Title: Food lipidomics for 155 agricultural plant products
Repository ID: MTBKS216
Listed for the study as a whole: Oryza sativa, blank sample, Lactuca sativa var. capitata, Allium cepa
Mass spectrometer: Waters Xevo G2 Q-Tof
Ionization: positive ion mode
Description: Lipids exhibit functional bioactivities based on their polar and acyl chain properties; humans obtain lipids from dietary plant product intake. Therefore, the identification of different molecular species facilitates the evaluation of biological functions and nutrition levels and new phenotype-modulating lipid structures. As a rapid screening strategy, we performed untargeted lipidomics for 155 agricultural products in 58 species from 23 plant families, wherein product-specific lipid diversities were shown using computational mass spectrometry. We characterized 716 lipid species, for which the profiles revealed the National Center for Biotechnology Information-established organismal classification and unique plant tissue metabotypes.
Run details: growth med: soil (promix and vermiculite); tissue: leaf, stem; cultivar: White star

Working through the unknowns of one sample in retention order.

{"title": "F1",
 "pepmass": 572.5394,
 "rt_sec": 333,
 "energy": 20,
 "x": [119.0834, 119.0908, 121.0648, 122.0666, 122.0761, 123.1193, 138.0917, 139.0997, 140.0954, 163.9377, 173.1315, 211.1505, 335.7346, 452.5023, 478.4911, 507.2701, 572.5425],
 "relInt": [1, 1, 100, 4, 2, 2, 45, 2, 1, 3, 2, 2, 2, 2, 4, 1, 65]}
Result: [M+H]+ of C38H69NO2; probably N-[2-(4-hydroxyphenyl)ethyl]triacontanamide, CCCCCCCCCCCCCCCCCCCCCCCCCCCCCC(=O)NCCc1ccc(O)cc1 or a near isomer. This scan alone may not settle the call.
Ranked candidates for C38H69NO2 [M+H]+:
  N-[2-(4-hydroxyphenyl)ethyl]triacontanamide, CCCCCCCCCCCCCCCCCCCCCCCCCCCCCC(=O)NCCc1ccc(O)cc1, p=34%
  not listed, p=66%

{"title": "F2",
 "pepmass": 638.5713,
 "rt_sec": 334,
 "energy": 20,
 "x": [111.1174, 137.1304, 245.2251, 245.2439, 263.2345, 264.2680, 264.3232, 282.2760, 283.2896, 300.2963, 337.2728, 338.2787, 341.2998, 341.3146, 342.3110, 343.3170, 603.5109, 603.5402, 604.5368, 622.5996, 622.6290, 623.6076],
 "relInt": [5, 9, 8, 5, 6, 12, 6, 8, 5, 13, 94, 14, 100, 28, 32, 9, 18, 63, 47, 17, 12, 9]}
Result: The ion is C39H76NO5+. This scan alone may not settle the call.

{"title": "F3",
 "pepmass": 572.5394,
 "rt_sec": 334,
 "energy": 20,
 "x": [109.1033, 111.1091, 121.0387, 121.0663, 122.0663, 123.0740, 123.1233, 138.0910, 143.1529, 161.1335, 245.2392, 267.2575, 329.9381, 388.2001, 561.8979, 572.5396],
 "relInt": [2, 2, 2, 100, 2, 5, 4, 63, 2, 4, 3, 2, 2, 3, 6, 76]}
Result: Best ion formula, uncertain: C38H70NO2+. This scan alone may not settle the call.

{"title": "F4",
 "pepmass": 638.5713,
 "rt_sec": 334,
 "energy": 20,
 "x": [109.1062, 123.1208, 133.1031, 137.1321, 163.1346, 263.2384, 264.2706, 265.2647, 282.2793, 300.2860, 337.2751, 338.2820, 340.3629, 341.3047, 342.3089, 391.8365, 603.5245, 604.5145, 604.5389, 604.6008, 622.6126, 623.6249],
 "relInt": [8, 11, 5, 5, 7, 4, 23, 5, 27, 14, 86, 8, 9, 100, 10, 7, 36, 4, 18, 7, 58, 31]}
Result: The ion is C39H76NO5+.

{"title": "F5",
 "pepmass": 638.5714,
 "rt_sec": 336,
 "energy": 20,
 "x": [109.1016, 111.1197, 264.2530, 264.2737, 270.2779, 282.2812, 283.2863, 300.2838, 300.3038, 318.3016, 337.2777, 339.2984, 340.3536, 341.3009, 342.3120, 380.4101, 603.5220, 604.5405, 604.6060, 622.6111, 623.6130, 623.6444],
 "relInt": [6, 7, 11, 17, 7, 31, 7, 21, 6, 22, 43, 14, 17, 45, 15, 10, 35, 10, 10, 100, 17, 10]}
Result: Best ion formula, uncertain: C39H76NO5+. Much of the strong signal is not assigned to this ion.

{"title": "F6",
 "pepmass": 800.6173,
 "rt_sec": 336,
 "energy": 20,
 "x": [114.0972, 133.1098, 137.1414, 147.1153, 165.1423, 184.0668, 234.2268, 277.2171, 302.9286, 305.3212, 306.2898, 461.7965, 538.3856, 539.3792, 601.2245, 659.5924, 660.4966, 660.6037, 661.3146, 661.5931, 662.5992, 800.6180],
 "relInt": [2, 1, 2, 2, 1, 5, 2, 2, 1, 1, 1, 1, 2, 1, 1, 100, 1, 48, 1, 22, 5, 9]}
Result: The ion is C45H87NO8P+. This scan alone may not settle the call.

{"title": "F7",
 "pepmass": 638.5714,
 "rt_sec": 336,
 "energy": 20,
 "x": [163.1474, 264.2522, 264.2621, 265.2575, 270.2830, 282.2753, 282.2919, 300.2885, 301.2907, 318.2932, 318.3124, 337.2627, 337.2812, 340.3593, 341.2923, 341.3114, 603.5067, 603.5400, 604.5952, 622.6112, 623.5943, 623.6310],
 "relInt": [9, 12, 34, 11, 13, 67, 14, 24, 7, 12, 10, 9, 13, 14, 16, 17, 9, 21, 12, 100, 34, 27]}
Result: Best ion formula, uncertain: C39H76NO5+. Much of the strong signal is not assigned to this ion.

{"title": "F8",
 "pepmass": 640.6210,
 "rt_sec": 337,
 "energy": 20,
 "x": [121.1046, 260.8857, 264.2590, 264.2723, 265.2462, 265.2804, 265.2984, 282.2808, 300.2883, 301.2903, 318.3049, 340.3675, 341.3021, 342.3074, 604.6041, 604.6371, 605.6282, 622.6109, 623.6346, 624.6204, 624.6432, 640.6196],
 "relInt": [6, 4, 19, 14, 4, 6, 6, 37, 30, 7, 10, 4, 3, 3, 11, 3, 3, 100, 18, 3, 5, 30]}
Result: Best ion formula, uncertain: C40H82NO4+.

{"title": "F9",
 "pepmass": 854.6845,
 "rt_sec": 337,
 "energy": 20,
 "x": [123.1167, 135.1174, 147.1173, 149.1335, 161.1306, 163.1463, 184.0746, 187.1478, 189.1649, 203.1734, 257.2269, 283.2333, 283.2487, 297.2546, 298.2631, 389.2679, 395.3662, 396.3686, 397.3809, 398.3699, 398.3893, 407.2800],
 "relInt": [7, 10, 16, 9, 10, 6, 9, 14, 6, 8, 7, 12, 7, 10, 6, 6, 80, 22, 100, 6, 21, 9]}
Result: The ion is C53H92NO7+. This scan alone may not settle the call.

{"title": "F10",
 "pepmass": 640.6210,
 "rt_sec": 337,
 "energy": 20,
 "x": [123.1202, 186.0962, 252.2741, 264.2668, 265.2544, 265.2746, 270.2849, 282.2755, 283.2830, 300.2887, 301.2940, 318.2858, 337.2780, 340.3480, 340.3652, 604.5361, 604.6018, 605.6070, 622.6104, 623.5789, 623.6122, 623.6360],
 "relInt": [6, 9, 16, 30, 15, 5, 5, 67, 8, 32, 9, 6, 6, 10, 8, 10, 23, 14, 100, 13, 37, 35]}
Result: The ion is C40H82NO4+. This scan alone may not settle the call.

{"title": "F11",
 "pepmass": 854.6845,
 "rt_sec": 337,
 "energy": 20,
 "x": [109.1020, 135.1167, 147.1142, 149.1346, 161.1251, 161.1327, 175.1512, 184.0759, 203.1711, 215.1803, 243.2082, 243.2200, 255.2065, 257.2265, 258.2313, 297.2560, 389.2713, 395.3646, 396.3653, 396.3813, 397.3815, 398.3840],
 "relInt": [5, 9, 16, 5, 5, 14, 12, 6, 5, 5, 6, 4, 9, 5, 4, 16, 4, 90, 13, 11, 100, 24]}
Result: The ion is C53H92NO7+. This scan alone may not settle the call.

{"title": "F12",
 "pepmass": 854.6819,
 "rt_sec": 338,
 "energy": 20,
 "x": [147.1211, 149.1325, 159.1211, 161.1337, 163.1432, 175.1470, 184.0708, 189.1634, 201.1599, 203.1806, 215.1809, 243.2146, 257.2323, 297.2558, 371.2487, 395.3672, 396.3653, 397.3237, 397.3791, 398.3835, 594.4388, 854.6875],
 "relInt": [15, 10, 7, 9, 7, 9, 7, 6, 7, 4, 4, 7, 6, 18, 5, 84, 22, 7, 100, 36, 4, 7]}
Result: The ion is C53H92NO7+. This scan alone may not settle the call.

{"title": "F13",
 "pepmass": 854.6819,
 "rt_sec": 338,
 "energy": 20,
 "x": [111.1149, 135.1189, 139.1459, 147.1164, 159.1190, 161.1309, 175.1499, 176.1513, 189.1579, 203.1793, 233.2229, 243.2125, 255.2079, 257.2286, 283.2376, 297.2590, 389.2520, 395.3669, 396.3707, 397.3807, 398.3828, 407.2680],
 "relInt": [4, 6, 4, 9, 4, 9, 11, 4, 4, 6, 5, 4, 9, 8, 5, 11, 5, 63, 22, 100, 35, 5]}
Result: The ion is C53H92NO7+. This scan alone may not settle the call.

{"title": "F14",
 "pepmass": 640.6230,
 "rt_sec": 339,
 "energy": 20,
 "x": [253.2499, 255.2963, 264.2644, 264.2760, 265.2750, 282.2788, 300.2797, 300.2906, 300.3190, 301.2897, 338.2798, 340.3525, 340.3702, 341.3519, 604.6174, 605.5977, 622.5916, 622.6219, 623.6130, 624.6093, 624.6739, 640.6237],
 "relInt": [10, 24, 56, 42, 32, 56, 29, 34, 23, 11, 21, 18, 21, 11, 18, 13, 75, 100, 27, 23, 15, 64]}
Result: Best ion formula, uncertain: C40H82NO4+.

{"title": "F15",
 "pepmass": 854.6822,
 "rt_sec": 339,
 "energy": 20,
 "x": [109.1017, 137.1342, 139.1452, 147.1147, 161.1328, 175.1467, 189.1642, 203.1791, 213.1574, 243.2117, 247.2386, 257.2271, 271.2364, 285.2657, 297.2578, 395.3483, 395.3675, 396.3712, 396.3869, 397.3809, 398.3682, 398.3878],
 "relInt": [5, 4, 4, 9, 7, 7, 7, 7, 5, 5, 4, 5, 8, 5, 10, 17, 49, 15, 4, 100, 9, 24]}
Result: The ion is C53H92NO7+. This scan alone may not settle the call.

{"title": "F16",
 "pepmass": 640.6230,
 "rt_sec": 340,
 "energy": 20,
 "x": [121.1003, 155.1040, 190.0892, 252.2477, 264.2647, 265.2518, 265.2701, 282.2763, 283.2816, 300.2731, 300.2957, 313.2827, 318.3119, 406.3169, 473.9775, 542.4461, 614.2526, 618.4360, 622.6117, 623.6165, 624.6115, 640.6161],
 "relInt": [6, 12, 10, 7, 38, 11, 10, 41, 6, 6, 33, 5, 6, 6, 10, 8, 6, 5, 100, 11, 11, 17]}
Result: Likely formula C40H81NO4 ([M+H]+, ion C40H82NO4+).

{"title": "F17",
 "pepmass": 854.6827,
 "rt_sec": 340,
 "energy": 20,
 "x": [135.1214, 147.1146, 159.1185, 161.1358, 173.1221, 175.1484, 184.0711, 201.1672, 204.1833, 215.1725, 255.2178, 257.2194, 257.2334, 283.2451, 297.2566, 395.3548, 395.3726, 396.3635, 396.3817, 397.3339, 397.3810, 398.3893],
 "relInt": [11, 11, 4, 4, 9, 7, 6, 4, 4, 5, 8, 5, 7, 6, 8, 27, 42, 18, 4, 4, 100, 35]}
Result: The ion is C53H92NO7+.

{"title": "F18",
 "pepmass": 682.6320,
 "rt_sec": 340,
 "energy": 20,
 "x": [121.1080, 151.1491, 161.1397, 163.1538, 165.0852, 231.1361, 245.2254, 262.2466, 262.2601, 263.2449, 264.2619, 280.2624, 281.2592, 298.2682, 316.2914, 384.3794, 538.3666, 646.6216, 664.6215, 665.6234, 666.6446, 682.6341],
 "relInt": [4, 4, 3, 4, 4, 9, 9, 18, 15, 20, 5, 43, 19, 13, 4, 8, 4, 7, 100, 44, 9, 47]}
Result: The ion is C42H84NO5+. This scan alone may not settle the call.

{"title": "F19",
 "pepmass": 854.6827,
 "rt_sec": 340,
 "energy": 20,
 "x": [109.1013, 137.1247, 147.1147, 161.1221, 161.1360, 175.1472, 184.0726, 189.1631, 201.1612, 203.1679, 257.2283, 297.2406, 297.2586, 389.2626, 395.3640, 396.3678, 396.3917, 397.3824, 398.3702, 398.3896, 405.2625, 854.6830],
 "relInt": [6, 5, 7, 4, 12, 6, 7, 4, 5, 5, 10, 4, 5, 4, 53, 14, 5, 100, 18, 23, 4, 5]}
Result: Likely formula C53H88O7 ([M+NH4]+, ion C53H92NO7+). Likely class: Steroids and steroid derivatives. This scan alone may not settle the call.
Ranked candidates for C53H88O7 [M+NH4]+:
  CCC=CCC=CCC=CCCCCCCCC(=O)OCC1OC(OC2CCC3(C)C(=CCC4C3CCC3(C)C(C(C)CCC(CC)C(C)C)CCC43)C2)C(O)C(O)C1O, p=13%
  CC=C(CCC(C)C1CCC2C3CC=C4CC(OC5OC(COC(=O)CCCCCCCC=CCC=CCCCCC)C(O)C(O)C5O)CCC4(C)C3CCC12C)C(C)C, p=3%
  not listed, p=84%

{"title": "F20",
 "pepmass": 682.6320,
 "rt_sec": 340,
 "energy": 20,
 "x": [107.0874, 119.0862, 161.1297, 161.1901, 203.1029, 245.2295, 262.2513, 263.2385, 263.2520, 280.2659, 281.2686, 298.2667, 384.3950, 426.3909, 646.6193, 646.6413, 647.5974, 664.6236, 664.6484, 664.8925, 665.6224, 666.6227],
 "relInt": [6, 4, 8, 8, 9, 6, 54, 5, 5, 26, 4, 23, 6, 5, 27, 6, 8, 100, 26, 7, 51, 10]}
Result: The ion is C42H84NO5+. This scan alone may not settle the call.

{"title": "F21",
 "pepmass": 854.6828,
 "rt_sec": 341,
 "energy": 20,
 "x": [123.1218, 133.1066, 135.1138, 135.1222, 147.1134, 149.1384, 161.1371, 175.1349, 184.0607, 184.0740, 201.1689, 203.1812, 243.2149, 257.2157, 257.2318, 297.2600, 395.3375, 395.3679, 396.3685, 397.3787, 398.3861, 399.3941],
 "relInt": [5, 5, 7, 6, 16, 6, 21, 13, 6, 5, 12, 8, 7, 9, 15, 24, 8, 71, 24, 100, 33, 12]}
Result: Best ion formula, uncertain: C53H92NO7+. This scan alone may not settle the call. Much of the strong signal is not assigned to this ion.

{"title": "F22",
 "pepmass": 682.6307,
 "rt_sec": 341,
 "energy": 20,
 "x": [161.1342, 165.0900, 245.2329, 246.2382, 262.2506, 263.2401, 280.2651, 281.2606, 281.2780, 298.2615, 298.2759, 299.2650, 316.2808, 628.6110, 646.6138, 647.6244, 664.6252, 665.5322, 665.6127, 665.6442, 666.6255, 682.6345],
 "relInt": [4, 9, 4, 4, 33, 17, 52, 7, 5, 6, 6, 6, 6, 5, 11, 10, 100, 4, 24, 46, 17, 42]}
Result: The ion is C42H84NO5+. This scan alone may not settle the call.
